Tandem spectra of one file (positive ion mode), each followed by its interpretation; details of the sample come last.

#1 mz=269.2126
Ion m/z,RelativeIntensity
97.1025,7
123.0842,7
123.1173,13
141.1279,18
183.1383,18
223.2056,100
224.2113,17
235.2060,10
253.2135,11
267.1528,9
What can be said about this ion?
Best ion formula, uncertain: C16H29O3+. (p = 0.82). It comes off at 5.8 min.
Fragment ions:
m/z 223.2056 C15H27O+ (loss of CH2O2)
m/z 183.1383 C11H19O2+ (loss of C5H10O)
m/z 141.1279 C9H17O+
m/z 123.1173 C9H15+
m/z 97.1025 C7H13+

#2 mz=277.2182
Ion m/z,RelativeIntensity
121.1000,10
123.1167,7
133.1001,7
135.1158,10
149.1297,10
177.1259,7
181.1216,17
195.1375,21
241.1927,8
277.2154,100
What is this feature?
Best ion formula, uncertain: C18H29O2+. (p = 0.80). It comes off at 5.9 min.
Fragment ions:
m/z 277.2154 C18H29O2+ (precursor)
m/z 241.1927 C18H25+ (loss of 2 H2O)
m/z 195.1375 C12H19O2+ (loss of C6H10)
m/z 181.1216 C11H17O2+ (loss of C7H12)
m/z 177.1259 C12H17O+
m/z 149.1297 C11H17+
m/z 135.1158 C10H15+
m/z 133.1001 C10H13+
m/z 123.1167 C9H15+
m/z 121.1000 C9H13+

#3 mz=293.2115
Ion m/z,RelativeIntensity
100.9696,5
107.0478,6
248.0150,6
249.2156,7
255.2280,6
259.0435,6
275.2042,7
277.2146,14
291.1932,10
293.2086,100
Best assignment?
Best ion formula, uncertain: C18H29O3+. A better scan would help confirm this. It comes off at 5.9 min.

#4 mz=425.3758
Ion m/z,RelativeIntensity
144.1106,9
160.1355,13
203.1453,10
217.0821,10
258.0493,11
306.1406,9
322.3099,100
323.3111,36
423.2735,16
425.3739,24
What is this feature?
Tentatively CCCCCCCCC=CCCCCCCCC(=O)NCCC[N+](C)(C)CC(=O)[O-] or a related isomer (C25H48N2O3, [M+H]+). A better scan would help confirm this. (p = 0.59). It comes off at 6.0 min.
Fragment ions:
m/z 425.3739 C25H49N2O3+ (precursor)
m/z 322.3099 C21H40NO+
Chance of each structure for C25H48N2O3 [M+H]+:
CCCCCCCCC=CCCCCCCCC(=O)NCCC[N+](C)(C)CC(=O)[O-] 59%
not listed 41%

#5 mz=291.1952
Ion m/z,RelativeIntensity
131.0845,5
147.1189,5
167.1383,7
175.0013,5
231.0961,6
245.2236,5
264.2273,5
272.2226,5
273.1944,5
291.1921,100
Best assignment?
Best ion formula, uncertain: C16H28NaO3+. Another ion of the same compound would help confirm this. It comes off at 6.0 min.

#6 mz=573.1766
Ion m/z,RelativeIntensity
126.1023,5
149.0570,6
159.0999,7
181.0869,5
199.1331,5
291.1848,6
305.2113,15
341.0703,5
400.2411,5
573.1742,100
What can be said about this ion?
Best ion formula, uncertain: C30H30NaO10+. Another ion of the same compound would help confirm this. It comes off at 6.0 min.

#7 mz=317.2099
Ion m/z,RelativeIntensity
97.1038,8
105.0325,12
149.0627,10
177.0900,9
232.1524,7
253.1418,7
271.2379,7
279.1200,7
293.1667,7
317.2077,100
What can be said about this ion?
Best ion formula, uncertain: C20H29O3+. A better scan would help confirm this. It comes off at 6.0 min.

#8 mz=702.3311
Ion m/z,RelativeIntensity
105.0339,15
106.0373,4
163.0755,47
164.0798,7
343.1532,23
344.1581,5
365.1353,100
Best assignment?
Tentatively Di(propylene glycol) dibenzoate, CC(COCC(C)OC(=O)c1ccccc1)OC(=O)c1ccccc1 or a related isomer (C20H22O5, [2M+NH4]+). Another ion of the same compound would help confirm this. (p = 0.62). It comes off at 6.1 min.
Fragment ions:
m/z 365.1353 C22H21O5+
m/z 343.1532 C20H23O5+
m/z 163.0755 C10H11O2+
m/z 105.0339 C7H5O+

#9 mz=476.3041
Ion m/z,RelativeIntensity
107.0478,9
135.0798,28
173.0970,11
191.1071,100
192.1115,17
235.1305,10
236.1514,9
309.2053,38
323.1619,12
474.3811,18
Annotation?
Best ion formula, uncertain: C27H42NO6+. (p = 0.58). It comes off at 6.1 min.
Fragment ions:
m/z 309.2053 C18H29O4+
m/z 235.1305 C14H19O3+
m/z 191.1071 C12H15O2+
m/z 173.0970 C12H13O+
m/z 135.0798 C9H11O+
m/z 107.0478 C7H7O+
Chance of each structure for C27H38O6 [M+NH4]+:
CCCCOCCOCC(O)COc1ccc(C(C)(C)c2ccc(OCC3CO3)cc2)cc1 32%
not listed 68%

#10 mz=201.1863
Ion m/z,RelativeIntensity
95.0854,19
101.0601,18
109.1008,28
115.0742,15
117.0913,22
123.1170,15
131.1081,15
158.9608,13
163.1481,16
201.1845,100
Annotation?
Best ion formula, uncertain: C12H25O2+. It comes off at 6.1 min.

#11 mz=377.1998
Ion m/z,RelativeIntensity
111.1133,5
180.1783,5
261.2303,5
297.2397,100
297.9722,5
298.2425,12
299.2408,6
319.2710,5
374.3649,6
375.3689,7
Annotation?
Likely formula C16H34O6S ([M+Na]+, ion C16H34NaO6S+). A better scan would help confirm this. (p = 0.82). It comes off at 6.2 min.
Fragment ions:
m/z 297.2397 C16H34NaO3+ (loss of SO3)
Chance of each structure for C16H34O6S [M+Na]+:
2-(2-dodecoxyethoxy)ethyl hydrogen sulfate, CCCCCCCCCCCCOCCOCCOS(=O)(=O)O 38%
not listed 62%

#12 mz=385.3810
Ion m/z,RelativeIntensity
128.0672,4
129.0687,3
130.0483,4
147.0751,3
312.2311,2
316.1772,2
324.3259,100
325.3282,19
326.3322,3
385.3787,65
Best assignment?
Best ion formula, uncertain: C23H49N2O2+. A better scan would help confirm this. (p = 0.71). It comes off at 6.2 min.
Fragment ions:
m/z 385.3787 C23H49N2O2+ (precursor)
m/z 324.3259 C21H42NO+ (loss of C2H7NO)
Chance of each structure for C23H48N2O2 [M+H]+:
N,N-dimethyl-3-(octadecanoylamino)propan-1-amine oxide, CCCCCCCCCCCCCCCCCC(=O)NCCC[N+](C)(C)[O-] 31%
not listed 69%

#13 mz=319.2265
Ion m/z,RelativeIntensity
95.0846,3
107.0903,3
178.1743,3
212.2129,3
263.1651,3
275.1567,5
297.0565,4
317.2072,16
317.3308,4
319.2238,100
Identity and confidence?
Composition C18H32NaO3+; not identified further. Another ion of the same compound would help confirm this. It comes off at 6.2 min.

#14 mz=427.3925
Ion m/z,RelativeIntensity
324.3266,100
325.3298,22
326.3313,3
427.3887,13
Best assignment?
Tentatively carboxymethyl-dimethyl-[3-(octadecanoylamino)propyl]azanium, CCCCCCCCCCCCCCCCCC(=O)NCCC[N+](C)(C)CC(=O)[O-] or a related isomer (C25H50N2O3, [M+H]+). (p = 0.69). It comes off at 6.3 min.
Fragment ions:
m/z 427.3887 C25H51N2O3+ (precursor)
m/z 324.3266 C21H42NO+
Chance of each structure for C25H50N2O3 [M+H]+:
carboxymethyl-dimethyl-[3-(octadecanoylamino)propyl]azanium, CCCCCCCCCCCCCCCCCC(=O)NCCC[N+](C)(C)CC(=O)[O-] 69%
CC(C)CCCCCCCCCCCCCCC(=O)NCCC[N+](C)(C)CC(=O)[O-] 6%
not listed 25%

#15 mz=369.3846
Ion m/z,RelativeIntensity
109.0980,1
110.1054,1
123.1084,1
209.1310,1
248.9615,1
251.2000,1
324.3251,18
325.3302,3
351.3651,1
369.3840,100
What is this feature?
Best ion formula, uncertain: C23H49N2O+. A better scan would help confirm this. (p = 0.89). It comes off at 6.3 min.
Fragment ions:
m/z 369.3840 C23H49N2O+ (precursor)
m/z 324.3251 C21H42NO+ (loss of C2H7N)
Chance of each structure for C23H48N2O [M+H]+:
Stearamidopropyl dimethylamine, CCCCCCCCCCCCCCCCCC(=O)NCCCN(C)C 31%
N-[3-(dimethylamino)propyl]-16-methylheptadecanamide, CC(C)CCCCCCCCCCCCCCC(=O)NCCCN(C)C 14%
N-[2-(dimethylamino)ethyl]-N-methyloctadecanamide, CCCCCCCCCCCCCCCCCC(=O)N(C)CCN(C)C 4%
N-[1-(dimethylamino)propan-2-yl]octadecanamide, CCCCCCCCCCCCCCCCCC(=O)NC(C)CN(C)C 4%
N-[3-(ethylamino)propyl]octadecanamide, CCCCCCCCCCCCCCCCCC(=O)NCCCNCC 3%
not listed 44%

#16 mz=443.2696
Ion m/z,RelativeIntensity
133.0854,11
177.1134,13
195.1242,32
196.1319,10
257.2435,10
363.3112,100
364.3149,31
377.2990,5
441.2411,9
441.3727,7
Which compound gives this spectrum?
Likely formula C20H42O8S ([M+H]+, ion C20H43O8S+). A better scan would help confirm this. (p = 0.70). It comes off at 6.3 min.
Fragment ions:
m/z 363.3112 C20H43O5+ (loss of SO3)
m/z 257.2435 C16H33O2+
m/z 133.0854 C6H13O3+
Chance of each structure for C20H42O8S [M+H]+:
CCCCCCCCCCCCOCCOCCOCCOCCOS(=O)(=O)O 36%
not listed 64%

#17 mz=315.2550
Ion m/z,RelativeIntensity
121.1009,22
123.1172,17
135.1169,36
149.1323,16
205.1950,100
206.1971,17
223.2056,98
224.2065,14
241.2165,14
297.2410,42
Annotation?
Likely formula C18H34O4 ([M+H]+, ion C18H35O4+). Likely class: Glycerolipids. (p = 0.94). It comes off at 6.4 min.
Fragment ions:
m/z 297.2410 C18H33O3+ (loss of H2O)
m/z 241.2165 C15H29O2+ (loss of C3H6O2)
m/z 223.2056 C15H27O+ (loss of C3H8O3)
m/z 205.1950 C15H25+
m/z 149.1323 C11H17+
m/z 135.1169 C10H15+
m/z 123.1172 C9H15+
m/z 121.1009 C9H13+

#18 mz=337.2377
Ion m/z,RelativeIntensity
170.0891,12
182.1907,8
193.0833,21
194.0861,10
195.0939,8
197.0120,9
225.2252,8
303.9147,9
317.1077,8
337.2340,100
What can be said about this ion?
Best ion formula, uncertain: C18H34NaO4+. Another ion of the same compound would help confirm this. It comes off at 6.4 min.

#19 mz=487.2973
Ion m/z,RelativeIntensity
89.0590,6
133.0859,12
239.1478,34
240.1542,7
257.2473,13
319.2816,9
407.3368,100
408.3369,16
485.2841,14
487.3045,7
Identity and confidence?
Tentatively C12-alkyl-5-ethoxy-sulfate, CCCCCCCCCCCCOCCOCCOCCOCCOCCOS(=O)(=O)O or a related isomer (C22H46O9S, [M+H]+). A better scan would help confirm this. (p = 0.58). It comes off at 6.5 min.
Fragment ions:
m/z 407.3368 C22H47O6+ (loss of SO3)
m/z 319.2816 C18H39O4+
m/z 257.2473 C16H33O2+
m/z 133.0859 C6H13O3+
m/z 89.0590 C4H9O2+
Chance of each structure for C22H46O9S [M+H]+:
C12-alkyl-5-ethoxy-sulfate, CCCCCCCCCCCCOCCOCCOCCOCCOCCOS(=O)(=O)O 58%
not listed 42%

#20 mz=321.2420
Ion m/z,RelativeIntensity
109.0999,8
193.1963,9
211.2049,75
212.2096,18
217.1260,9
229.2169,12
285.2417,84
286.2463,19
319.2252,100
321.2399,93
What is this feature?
Best ion formula, uncertain: C20H33O3+. A better scan would help confirm this. It comes off at 6.5 min.

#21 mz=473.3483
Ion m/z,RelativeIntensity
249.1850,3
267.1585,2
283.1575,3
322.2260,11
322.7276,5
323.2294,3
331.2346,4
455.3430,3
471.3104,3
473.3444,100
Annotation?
Best ion formula, uncertain: C26H49O7+. A better scan would help confirm this. It comes off at 6.5 min.

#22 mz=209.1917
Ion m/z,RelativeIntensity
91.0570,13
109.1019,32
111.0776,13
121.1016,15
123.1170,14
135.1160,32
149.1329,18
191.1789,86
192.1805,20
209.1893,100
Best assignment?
Likely formula C14H24O ([M+H]+, ion C14H25O+). (p = 0.76). It comes off at 6.5 min.
Fragment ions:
m/z 209.1893 C14H25O+ (precursor)
m/z 191.1789 C14H23+ (loss of H2O)
m/z 149.1329 C11H17+ (loss of C3H8O)
m/z 135.1160 C10H15+ (loss of C4H10O)
m/z 123.1170 C9H15+ (loss of C5H10O)
m/z 121.1016 C9H13+ (loss of C5H12O)
m/z 109.1019 C8H13+

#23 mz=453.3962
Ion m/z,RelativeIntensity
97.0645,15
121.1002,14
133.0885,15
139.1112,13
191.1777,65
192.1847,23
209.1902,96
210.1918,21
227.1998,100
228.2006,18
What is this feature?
Best ion formula, uncertain: C28H53O4+. Likely class: Fatty Acyls. (p = 0.84). It comes off at 6.5 min.
Fragment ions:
m/z 227.1998 C14H27O2+
m/z 209.1902 C14H25O+
m/z 191.1777 C14H23+
m/z 139.1112 C9H15O+
m/z 121.1002 C9H13+
m/z 97.0645 C6H9O+

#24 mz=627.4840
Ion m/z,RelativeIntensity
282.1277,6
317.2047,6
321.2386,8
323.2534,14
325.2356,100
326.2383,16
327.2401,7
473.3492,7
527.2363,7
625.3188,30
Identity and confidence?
Best ion formula, uncertain: C34H68NaO8+. A better scan would help confirm this. (p = 0.73). It comes off at 6.5 min.
Fragment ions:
m/z 473.3492 C26H49O7+

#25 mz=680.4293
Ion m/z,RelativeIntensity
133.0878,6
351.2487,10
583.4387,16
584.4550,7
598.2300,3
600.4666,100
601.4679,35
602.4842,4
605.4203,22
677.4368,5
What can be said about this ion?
Best ion formula, uncertain: C30H66NO13S+. Another ion of the same compound would help confirm this. It comes off at 6.6 min.

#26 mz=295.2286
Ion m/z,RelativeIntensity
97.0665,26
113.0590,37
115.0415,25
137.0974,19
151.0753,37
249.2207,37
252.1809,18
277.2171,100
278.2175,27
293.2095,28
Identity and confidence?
Best ion formula, uncertain: C18H31O3+. (p = 0.59). It comes off at 6.6 min.
Fragment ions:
m/z 277.2171 C18H29O2+ (loss of H2O)
m/z 249.2207 C17H29O+ (loss of CH2O2)
m/z 151.0753 C9H11O2+
m/z 113.0590 C6H9O2+

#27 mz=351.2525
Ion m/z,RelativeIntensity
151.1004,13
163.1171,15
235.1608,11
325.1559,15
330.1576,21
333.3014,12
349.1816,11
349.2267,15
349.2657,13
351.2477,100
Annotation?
Best ion formula, uncertain: C19H36NaO4+. Another ion of the same compound would help confirm this. Some main peaks are unassigned, so the spectrum may be mixed. It comes off at 6.6 min.

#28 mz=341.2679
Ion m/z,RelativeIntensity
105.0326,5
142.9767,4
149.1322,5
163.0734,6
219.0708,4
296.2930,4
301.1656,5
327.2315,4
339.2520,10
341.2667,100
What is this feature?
Best ion formula, uncertain: C20H37O4+. Another ion of the same compound would help confirm this. It comes off at 6.6 min.

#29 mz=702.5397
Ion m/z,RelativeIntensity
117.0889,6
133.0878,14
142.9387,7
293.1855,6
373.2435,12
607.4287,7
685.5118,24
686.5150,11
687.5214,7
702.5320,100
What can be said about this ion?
Best ion formula, uncertain: C35H76NO12+. A better scan would help confirm this. It comes off at 6.7 min.

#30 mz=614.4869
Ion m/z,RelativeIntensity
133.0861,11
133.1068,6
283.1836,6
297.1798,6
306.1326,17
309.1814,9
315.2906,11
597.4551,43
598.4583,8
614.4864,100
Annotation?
Best ion formula, uncertain: C31H68NO10+. A better scan would help confirm this. It comes off at 6.7 min.

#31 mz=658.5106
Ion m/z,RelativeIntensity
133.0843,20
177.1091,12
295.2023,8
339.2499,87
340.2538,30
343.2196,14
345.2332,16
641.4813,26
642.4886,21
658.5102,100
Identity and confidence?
Likely formula C33H68O11 ([M+NH4]+, ion C33H72NO11+). Likely class: Organooxygen compounds. A better scan would help confirm this. (p = 0.87). It comes off at 6.7 min.
Fragment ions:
m/z 658.5102 C33H72NO11+ (precursor)
m/z 641.4813 C33H69O11+ (loss of NH3)
m/z 339.2499 C20H35O4+
m/z 295.2023 C21H27O+
m/z 177.1091 C8H17O4+
m/z 133.0843 C6H13O3+
Chance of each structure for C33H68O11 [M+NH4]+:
C13-Alcohol-10-ethoxylate, CCCCCCCCCCCCCOCCOCCOCCOCCOCCOCCOCCOCCOCCOCCO 33%
CC(C)CCCCCCCCCCOCCOCCOCCOCCOCCOCCOCCOCCOCCOCCO 9%
not listed 58%

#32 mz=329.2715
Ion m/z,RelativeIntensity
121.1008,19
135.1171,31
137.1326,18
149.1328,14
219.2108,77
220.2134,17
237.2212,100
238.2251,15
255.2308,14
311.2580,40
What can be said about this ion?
Probably MG 16:1, C19H36O4, as [M+H]+. (p = 0.77). It comes off at 6.8 min.
Fragment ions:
m/z 311.2580 C19H35O3+ (loss of H2O)
m/z 255.2308 C16H31O2+ (loss of C3H6O2)
m/z 237.2212 C16H29O+ (loss of C3H8O3)
m/z 219.2108 C16H27+
m/z 149.1328 C11H17+
m/z 137.1326 C10H17+
m/z 135.1171 C10H15+
m/z 121.1008 C9H13+

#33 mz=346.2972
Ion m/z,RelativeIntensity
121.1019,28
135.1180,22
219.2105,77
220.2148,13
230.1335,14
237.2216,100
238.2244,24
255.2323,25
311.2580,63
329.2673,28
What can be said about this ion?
Likely formula C19H36O4 ([M+NH4]+, ion C19H40NO4+). Likely class: Glycerolipids. (p = 0.98). It comes off at 6.8 min.
Fragment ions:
m/z 329.2673 C19H37O4+ (loss of NH3)
m/z 311.2580 C19H35O3+ (loss of H2O + NH3)
m/z 255.2323 C16H31O2+ (loss of C3H9NO2)
m/z 237.2216 C16H29O+
m/z 219.2105 C16H27+
m/z 121.1019 C9H13+

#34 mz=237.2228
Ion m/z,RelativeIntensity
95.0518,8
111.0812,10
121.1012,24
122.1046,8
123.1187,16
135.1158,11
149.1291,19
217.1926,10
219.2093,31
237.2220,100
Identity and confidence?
Composition C16H29O+; not identified further. It comes off at 6.8 min.

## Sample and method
Organism or sample type: Homo sapiens
MS platform: maXis
Study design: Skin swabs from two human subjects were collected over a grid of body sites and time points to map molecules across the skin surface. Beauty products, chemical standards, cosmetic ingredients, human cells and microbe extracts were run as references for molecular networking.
Material: skin swab
Study: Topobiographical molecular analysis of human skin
